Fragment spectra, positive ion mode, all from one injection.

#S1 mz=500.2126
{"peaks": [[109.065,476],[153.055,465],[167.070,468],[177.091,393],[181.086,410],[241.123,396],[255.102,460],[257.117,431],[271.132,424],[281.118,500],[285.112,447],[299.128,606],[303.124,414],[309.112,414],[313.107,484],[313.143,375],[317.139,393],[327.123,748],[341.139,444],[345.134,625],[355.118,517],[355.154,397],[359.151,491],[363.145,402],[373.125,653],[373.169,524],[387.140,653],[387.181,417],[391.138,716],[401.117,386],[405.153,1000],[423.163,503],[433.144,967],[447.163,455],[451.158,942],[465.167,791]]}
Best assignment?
C23H34NO11+; most likely C23H30O11 as [M+NH4]+. No structure assigned. RT 393 s.

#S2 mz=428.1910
{"peaks": [[213.092,303,"C14H13O2+"],[215.107,328,"C14H15O2+"],[217.122,275,"C14H17O2+"],[227.107,410,"C15H15O2+"],[229.123,313,"C15H17O2+"],[231.102,301,"C14H15O3+"],[245.117,404,"C15H17O3+"],[255.102,412],[259.096,311],[259.133,324,"C16H19O3+"],[269.117,257,"C17H17O3+"],[273.112,626],[287.128,537,"C17H19O4+"],[291.123,370,"C16H19O5+"],[301.107,514,"C17H17O5+"],[301.144,313,"C18H21O4+"],[305.139,355,"C17H21O5+"],[315.123,670,"C18H19O5+"],[315.160,418,"C19H23O4+"],[319.118,474,"C17H19O6+"],[319.154,285,"C18H23O5+"],[333.134,888,"C18H21O6+"],[333.170,312,"C19H25O5+"],[343.118,292,"C19H19O6+"],[347.149,506,"C19H23O6+"],[347.186,330],[351.144,537,"C18H23O7+"],[361.128,763,"C19H21O7+"],[361.166,322],[365.160,578,"C19H25O7+"],[375.143,347],[375.181,447],[379.137,835],[393.154,1000],[393.193,479],[411.161,539]]}
Annotation?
C20H30NO9+; most likely C20H26O9 as [M+NH4]+. No structure assigned. (p = 0.95). RT 391 s.

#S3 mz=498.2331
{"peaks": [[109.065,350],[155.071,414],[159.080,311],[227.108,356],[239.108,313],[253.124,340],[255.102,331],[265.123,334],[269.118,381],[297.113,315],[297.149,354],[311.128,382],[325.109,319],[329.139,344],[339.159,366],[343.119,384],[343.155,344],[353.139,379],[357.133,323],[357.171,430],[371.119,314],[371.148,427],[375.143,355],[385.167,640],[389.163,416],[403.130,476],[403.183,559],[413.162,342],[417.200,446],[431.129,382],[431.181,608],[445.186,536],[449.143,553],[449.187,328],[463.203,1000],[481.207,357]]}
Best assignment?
The ion is C24H36NO10+. RT 394 s.

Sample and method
Source given for the study: environmental samples
Acquired on: Q Exactive
Preparation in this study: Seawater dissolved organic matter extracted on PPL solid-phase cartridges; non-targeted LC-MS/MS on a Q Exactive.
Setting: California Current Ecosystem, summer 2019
Extract: PPL solid-phase extraction
Material: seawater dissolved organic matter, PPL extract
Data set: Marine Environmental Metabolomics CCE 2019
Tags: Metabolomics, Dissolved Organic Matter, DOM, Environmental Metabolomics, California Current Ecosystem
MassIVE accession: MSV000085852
